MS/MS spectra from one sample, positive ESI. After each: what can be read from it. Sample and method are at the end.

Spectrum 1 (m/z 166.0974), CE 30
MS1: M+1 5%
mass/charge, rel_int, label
124.0869, 1.000, C6H10N3+
125.0708, 0.077, C6H9N2O+
166.0974, 0.410, precursor
Interpretation: C8H12N3O+; most likely C8H11N3O as [M+H]+. No structure assigned. Confidence 0.86. It comes off at 0.4 min.

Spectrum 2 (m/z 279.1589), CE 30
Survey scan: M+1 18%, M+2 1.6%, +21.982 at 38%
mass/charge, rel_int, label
80.9478, 0.054, 
149.0233, 1.000, C8H5O3+
Interpretation: C16H23O4+; most likely C16H22O4 as [M+H]+. No structure assigned. Likely class: Benzene and substituted derivatives. Confidence 0.77. It comes off at 0.3 min.
Candidates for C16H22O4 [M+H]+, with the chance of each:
  Dibutyl phthalate, CCCCOC(=O)c1ccccc1C(=O)OCCCC 38%
  Diisobutyl phthalate, CC(C)COC(=O)c1ccccc1C(=O)OCC(C)C 5%
  Octyl hydrogen phthalate, CCCCCCCCOC(=O)c1ccccc1C(=O)O 4%
  something else 53%

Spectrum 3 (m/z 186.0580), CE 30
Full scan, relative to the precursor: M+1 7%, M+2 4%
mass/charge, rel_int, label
93.0574, 0.011, C6H7N+•
106.0651, 0.063, C7H8N+
168.0474, 0.025, C8H10NOS+
186.0580, 1.000, precursor
Interpretation: Tentative composition C8H12NO2S+. This spectrum alone may not be enough to confirm it. Confidence 0.59. It comes off at 0.3 min.

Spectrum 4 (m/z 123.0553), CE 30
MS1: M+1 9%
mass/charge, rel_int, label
80.0495, 0.145, C5H6N+
81.0698, 0.033, 
96.0444, 0.043, C5H6NO+
106.0282, 0.006, C6H4NO+
123.0553, 1.000, precursor
Interpretation: Likely Nicotinamide, NC(=O)c1cccnc1 (C6H6N2O, [M+H]+). Likely class: Pyridines and derivatives. Confidence 0.89. It comes off at 0.4 min.
Candidates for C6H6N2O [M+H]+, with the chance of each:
  Nicotinamide, NC(=O)c1cccnc1 89%
  Isonicotinamide, NC(=O)c1ccncc1 5%
  something else 6%

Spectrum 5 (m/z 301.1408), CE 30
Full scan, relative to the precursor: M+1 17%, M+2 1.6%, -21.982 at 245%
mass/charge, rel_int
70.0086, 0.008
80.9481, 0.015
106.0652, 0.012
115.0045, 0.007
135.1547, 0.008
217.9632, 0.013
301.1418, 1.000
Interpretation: Composition C16H22NaO4+; not identified further. Another ion of the same compound would help confirm this. It comes off at 0.5 min.

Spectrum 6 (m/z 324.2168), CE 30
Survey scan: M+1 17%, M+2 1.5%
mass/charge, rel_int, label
78.9403, 0.061, 
149.0234, 1.000, C8H5O3+
202.1590, 0.060, C14H20N+
205.0858, 0.109, 
210.0496, 0.062, 
219.0436, 0.195, 
272.9767, 0.061, 
Interpretation: Likely Dipentyl phthalate, CCCCCOC(=O)c1ccccc1C(=O)OCCCCC or a close isomer (C18H26O4, [M+NH4]+). Confidence 0.78. It comes off at 0.4 min.

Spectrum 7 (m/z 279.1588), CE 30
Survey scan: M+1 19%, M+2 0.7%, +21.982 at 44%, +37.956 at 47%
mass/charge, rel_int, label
149.0233, 1.000, C8H5O3+
Interpretation: C16H23O4+; most likely C16H22O4 as [M+H]+. No structure assigned. Confidence 0.77. It comes off at 0.4 min.
Candidates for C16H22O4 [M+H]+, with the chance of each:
  Dibutyl phthalate, CCCCOC(=O)c1ccccc1C(=O)OCCCC 38%
  Diisobutyl phthalate, CC(C)COC(=O)c1ccccc1C(=O)OCC(C)C 12%
  Octyl hydrogen phthalate, CCCCCCCCOC(=O)c1ccccc1C(=O)O 9%
  MEHP, CCCCC(CC)COC(=O)c1ccccc1C(=O)O 5%
  something else 36%

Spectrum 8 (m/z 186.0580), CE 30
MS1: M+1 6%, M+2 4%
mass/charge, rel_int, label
93.0572, 0.009, C6H7N+•
106.0651, 0.062, C7H8N+
168.0473, 0.022, C8H10NOS+
186.0580, 1.000, precursor
Interpretation: Tentative composition C8H12NO2S+. This spectrum alone may not be enough to confirm it. Confidence 0.58. It comes off at 0.5 min.

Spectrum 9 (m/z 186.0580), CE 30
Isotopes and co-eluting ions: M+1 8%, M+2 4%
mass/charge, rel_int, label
93.0572, 0.013, C6H7N+•
106.0651, 0.063, C7H8N+
168.0477, 0.022, C8H10NOS+
186.0580, 1.000, precursor
Interpretation: Tentative composition C8H12NO2S+. This spectrum alone may not be enough to confirm it. Confidence 0.67. It comes off at 0.5 min.

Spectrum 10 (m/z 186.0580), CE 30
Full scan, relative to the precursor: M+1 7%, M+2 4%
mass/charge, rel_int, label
93.0571, 0.010, C6H7N+•
106.0651, 0.055, C7H8N+
168.0474, 0.021, C8H10NOS+
186.0580, 1.000, precursor
Interpretation: Tentative composition C8H12NO2S+. This spectrum alone may not be enough to confirm it. Confidence 0.66. It comes off at 0.3 min.

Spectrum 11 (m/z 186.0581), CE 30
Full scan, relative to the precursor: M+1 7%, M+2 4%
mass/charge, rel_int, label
81.0698, 0.013, C6H9+
93.0573, 0.012, C6H7N+•
106.0651, 0.067, C7H8N+
123.1168, 0.027, 
133.1010, 0.011, 
168.0476, 0.026, C8H10NOS+
186.0580, 1.000, precursor
Interpretation: Tentative composition C8H12NO2S+. This spectrum alone may not be enough to confirm it. Confidence 0.81. It comes off at 0.5 min.

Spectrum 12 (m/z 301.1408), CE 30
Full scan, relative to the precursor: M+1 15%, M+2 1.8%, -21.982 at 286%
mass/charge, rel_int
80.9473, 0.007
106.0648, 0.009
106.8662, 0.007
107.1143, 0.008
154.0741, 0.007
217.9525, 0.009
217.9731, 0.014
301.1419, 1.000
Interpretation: Composition C16H22NaO4+; not identified further. Another ion of the same compound would help confirm this. It comes off at 0.5 min.

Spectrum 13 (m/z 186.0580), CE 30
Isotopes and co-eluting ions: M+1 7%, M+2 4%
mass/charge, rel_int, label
93.0576, 0.012, C6H7N+•
106.0651, 0.058, C7H8N+
168.0476, 0.023, C8H10NOS+
186.0580, 1.000, precursor
Interpretation: Tentative composition C8H12NO2S+. This spectrum alone may not be enough to confirm it. Confidence 0.63. It comes off at 0.4 min.

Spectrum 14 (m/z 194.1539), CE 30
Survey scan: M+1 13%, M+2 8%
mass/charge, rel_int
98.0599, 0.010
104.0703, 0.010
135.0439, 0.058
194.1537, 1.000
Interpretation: Composition C12H20NO+; not identified further. Another ion of the same compound would help confirm this. It comes off at 0.4 min.

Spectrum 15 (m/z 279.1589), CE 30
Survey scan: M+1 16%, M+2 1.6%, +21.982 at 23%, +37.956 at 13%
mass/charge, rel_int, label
123.1169, 0.066, C9H15+
149.0233, 1.000, C8H5O3+
206.1177, 0.087, 
Interpretation: Tentatively Dibutyl phthalate, CCCCOC(=O)c1ccccc1C(=O)OCCCC or a related isomer (C16H22O4, [M+H]+). Likely class: Benzene and substituted derivatives. Confidence 0.51. It comes off at 0.4 min.
Candidates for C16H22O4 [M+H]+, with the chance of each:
  Dibutyl phthalate, CCCCOC(=O)c1ccccc1C(=O)OCCCC 51%
  Diisobutyl phthalate, CC(C)COC(=O)c1ccccc1C(=O)OCC(C)C 7%
  MEHP, CCCCC(CC)COC(=O)c1ccccc1C(=O)O 5%
  something else 37%

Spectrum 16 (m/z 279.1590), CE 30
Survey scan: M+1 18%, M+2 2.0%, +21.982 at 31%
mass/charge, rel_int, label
149.0233, 1.000, C8H5O3+
Interpretation: C16H23O4+; most likely C16H22O4 as [M+H]+. No structure assigned. Likely class: Benzene and substituted derivatives. Confidence 0.77. It comes off at 0.5 min.
Candidates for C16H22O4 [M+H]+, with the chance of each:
  Dibutyl phthalate, CCCCOC(=O)c1ccccc1C(=O)OCCCC 38%
  Octyl hydrogen phthalate, CCCCCCCCOC(=O)c1ccccc1C(=O)O 4%
  Diisobutyl phthalate, CC(C)COC(=O)c1ccccc1C(=O)OCC(C)C 4%
  something else 54%

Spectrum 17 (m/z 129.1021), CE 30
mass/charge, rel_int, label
76.0231, 0.048, 
111.0916, 0.236, C6H11N2+
112.0997, 0.106, 
129.1020, 1.000, precursor
Interpretation: C6H13N2O+; most likely C6H12N2O as [M+H]+. No structure assigned. Confidence 0.77. It comes off at 0.3 min.
Candidates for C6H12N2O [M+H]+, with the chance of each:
  N-(3,4,5,6-tetrahydro-2H-azepin-7-yl)hydroxylamine, ONC1=NCCCCC1 27%
  something else 73%

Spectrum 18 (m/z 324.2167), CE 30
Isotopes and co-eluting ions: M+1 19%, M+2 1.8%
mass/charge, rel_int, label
149.0232, 1.000, C8H5O3+
205.0859, 0.144, 
Interpretation: C18H30NO4+; most likely C18H26O4 as [M+NH4]+. No structure assigned. Likely class: Benzene and substituted derivatives. Confidence 0.98. It comes off at 0.3 min.
Candidates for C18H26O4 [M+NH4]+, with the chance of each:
  1-O-butyl 2-O-hexyl benzene-1,2-dicarboxylate, CCCCCCOC(=O)c1ccccc1C(=O)OCCCC 12%
  something else 88%

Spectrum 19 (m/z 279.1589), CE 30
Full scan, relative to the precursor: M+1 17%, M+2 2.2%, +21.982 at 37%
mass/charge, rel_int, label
80.9478, 0.044, 
149.0233, 1.000, C8H5O3+
Interpretation: C16H23O4+; most likely C16H22O4 as [M+H]+. No structure assigned. Likely class: Benzene and substituted derivatives. Confidence 0.72. It comes off at 0.5 min.
Candidates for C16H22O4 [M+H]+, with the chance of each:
  Dibutyl phthalate, CCCCOC(=O)c1ccccc1C(=O)OCCCC 44%
  Diisobutyl phthalate, CC(C)COC(=O)c1ccccc1C(=O)OCC(C)C 5%
  Octyl hydrogen phthalate, CCCCCCCCOC(=O)c1ccccc1C(=O)O 4%
  something else 47%

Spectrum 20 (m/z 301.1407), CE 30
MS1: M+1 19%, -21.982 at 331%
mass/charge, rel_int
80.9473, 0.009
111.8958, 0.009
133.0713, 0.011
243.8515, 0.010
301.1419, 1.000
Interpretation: Composition C16H22NaO4+; not identified further. Another ion of the same compound would help confirm this. It comes off at 0.5 min.

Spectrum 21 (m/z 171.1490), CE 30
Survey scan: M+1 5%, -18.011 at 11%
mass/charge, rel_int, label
72.0444, 0.298, C3H6NO+
83.0855, 0.078, C6H11+
89.0710, 0.531, C3H9N2O+
171.1491, 1.000, precursor
Interpretation: C9H19N2O+; most likely C9H18N2O as [M+H]+. No structure assigned. Confidence 0.90. It comes off at 0.3 min.
Candidates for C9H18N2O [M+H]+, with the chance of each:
  3-Cyclohexyl-1,1-dimethylurea, CN(C)C(=O)NC1CCCCC1 23%
  something else 77%

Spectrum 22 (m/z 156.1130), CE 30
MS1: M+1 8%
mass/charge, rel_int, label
84.0808, 0.131, C5H10N+
111.0916, 1.000, C6H11N2+
112.0758, 0.053, C6H10NO+
156.1134, 0.160, precursor
Interpretation: C7H14N3O+; most likely C7H13N3O as [M+H]+. No structure assigned. Likely class: Carboxylic acids and derivatives. Confidence 0.71. It comes off at 0.3 min.

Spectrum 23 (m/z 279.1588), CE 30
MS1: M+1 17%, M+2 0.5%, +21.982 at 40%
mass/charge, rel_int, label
80.9478, 0.052, 
149.0233, 1.000, C8H5O3+
Interpretation: C16H23O4+; most likely C16H22O4 as [M+H]+. No structure assigned. Likely class: Benzene and substituted derivatives. Confidence 0.77. It comes off at 0.4 min.
Candidates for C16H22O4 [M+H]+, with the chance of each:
  Dibutyl phthalate, CCCCOC(=O)c1ccccc1C(=O)OCCCC 38%
  Octyl hydrogen phthalate, CCCCCCCCOC(=O)c1ccccc1C(=O)O 3%
  something else 59%

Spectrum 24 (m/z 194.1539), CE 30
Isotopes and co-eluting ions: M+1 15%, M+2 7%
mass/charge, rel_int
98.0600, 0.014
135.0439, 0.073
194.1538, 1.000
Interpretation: Composition C12H20NO+; not identified further. Another ion of the same compound would help confirm this. It comes off at 0.5 min.

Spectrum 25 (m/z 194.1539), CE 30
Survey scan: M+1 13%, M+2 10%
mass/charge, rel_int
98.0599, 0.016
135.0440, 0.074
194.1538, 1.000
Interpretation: Composition C12H20NO+; not identified further. Another ion of the same compound would help confirm this. It comes off at 0.3 min.

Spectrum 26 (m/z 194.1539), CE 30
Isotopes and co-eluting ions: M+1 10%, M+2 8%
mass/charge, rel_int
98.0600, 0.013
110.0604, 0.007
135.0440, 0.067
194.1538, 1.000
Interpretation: Tentative composition C12H20NO+. It comes off at 0.5 min.

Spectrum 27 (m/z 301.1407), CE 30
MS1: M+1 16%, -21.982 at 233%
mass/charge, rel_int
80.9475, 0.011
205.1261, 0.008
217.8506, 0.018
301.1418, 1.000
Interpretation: Tentative composition C16H22NaO4+. It comes off at 0.3 min.

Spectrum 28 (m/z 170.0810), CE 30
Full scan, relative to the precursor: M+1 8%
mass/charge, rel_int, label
105.0034, 0.053, 
134.0598, 0.154, C8H8NO+
152.0705, 1.000, C8H10NO2+
170.0810, 0.333, precursor
Interpretation: Likely pyridoxine, Cc1ncc(CO)c(CO)c1O (C8H11NO3, [M+H]+). Likely class: Pyridines and derivatives. Confidence 0.89. It comes off at 0.5 min.
Candidates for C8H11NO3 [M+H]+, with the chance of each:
  pyridoxine, Cc1ncc(CO)c(CO)c1O 89%
  something else 11%

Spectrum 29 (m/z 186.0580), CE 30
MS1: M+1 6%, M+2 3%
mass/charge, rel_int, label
93.0572, 0.010, C6H7N+•
106.0651, 0.064, C7H8N+
168.0475, 0.020, C8H10NOS+
186.0580, 1.000, precursor
Interpretation: Tentative composition C8H12NO2S+. This spectrum alone may not be enough to confirm it. Confidence 0.59. It comes off at 0.4 min.

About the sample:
Organism or sample type: Homo sapiens
MS platform: Thermo Q Exactive HF hybrid Orbitrap
Sample metadata: treatment: fatty acid supplementation; mass range: lowmz; method: reversed phase C18, positive mode; material: iPSC-derived cardiomyocytes; genotype: HADHA mutant; time: 6 days
Title: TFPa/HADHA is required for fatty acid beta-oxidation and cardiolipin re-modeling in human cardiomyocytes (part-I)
